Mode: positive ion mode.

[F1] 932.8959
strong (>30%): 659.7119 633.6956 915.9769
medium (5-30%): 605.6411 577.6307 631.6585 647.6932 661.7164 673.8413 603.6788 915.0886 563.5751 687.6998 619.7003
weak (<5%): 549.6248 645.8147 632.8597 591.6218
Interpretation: Best ion formula, uncertain: C60H118NO5+. Retention 4435 s.

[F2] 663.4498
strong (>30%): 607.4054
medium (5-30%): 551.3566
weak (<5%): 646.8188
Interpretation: The ion is C42H64O4P+. This scan alone may not settle the call. Retention 4442 s.

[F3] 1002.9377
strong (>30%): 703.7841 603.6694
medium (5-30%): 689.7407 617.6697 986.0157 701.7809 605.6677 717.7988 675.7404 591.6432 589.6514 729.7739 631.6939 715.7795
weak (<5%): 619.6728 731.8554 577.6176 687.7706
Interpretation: Best ion formula, uncertain: C64H124NO6+. Retention 4445 s.

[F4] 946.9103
strong (>30%): 673.7581 [C48H97+] 647.7491 930.0161
medium (5-30%): 577.6272 [C40H81O+] 563.6828
weak (<5%): 929.3981 619.7328 591.6838 645.7500
Interpretation: Best ion formula, uncertain: C61H120NO5+. Retention 4448 s.

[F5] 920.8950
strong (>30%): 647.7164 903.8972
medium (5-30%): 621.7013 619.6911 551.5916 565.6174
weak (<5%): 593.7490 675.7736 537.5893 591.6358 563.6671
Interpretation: Best ion formula, uncertain: C59H118NO5+. This scan alone may not settle the call. Retention 4448 s.

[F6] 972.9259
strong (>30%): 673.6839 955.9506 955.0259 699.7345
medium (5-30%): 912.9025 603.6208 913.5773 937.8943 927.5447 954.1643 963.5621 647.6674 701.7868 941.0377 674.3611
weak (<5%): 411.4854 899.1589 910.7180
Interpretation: Best ion formula, uncertain: C63H122NO5+. Retention 4450 s.

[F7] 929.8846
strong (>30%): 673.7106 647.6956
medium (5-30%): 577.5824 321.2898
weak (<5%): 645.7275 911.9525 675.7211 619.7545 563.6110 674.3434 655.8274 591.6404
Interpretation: Best ion formula, uncertain: C61H117O5+. This scan alone may not settle the call. Retention 4453 s.

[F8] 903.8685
strong (>30%): 257.2468 [C16H33O2+]
medium (5-30%): 97.1007 [C7H13+] 111.1164 [C8H15+] 285.2780 [C18H37O2+] 604.5350 647.6308 [C43H83O3+] 95.0851 [C7H11+] 109.1007 [C8H13+] 551.5009 [C35H67O4+]
weak (<5%): 603.5321 125.1320 [C9H17+] 239.2365 [C16H31O+] 184.0730 123.1165 103.0748 229.2147 313.2733 265.2520
Interpretation: Best ion formula, uncertain: C59H115O5+. Retention 4456 s.

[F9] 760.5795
strong (>30%): 184.0003 [C3H7NO6P+]
medium (5-30%): 742.8170
weak (<5%): 505.1418 743.7343 281.0569 741.8636 504.2140
Interpretation: Tentatively the lipid PC 34:1 (C42H82NO8P, [M+H]+). Estimated probability 0.63. Retention 4464 s.

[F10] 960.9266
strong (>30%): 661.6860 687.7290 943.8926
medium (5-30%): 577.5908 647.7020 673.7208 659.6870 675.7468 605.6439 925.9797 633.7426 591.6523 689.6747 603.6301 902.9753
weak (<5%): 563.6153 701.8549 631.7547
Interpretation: Best ion formula, uncertain: C62H122NO5+. Retention 4468 s.

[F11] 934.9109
strong (>30%): 662.6929 918.8976 636.6437 661.6551 917.7417
medium (5-30%): 634.6080 635.6573 578.6826 606.6921 [C42H88N+] 664.7178 648.8845 650.7853 690.7505 [C47H96NO+] 633.6547 [C43H85O2+] 676.7248 605.5992 577.6577 579.6039
Interpretation: Best ion formula, uncertain: C60H120NO5+. Class: Glycerolipids. Estimated probability 0.80. Retention 4470 s.

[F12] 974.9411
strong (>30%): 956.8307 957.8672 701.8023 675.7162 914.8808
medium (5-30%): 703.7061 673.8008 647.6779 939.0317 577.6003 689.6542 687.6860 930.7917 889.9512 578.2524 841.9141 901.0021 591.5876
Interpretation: Best ion formula, uncertain: C63H124NO5+. This scan alone may not settle the call. Retention 4476 s.

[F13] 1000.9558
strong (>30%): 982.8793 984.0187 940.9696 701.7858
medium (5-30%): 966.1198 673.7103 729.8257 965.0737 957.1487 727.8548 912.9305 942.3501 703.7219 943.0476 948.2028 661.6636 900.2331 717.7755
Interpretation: Best ion formula, uncertain: C65H126NO5+. This scan alone may not settle the call. Retention 4477 s.

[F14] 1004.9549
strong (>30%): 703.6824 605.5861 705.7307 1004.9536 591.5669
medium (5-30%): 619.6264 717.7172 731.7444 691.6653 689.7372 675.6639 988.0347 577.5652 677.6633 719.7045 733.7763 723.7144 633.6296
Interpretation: Best ion formula, uncertain: C64H126NO6+. This scan alone may not settle the call. Retention 4479 s.

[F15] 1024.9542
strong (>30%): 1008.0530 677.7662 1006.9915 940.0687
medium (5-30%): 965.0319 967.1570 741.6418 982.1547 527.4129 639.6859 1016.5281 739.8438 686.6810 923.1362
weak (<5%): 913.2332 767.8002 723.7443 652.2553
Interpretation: Best ion formula, uncertain: C67H126NO5+. This scan alone may not settle the call. Retention 4480 s.

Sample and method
Species: Homo sapiens
Instrument: LTQ Orbitrap Velos
Time: 3 hours
Treatment: MERS-CoV delta16 mutant infection
Method: lipidomics, positive mode
Material: Calu-3 2B4 cells
Title: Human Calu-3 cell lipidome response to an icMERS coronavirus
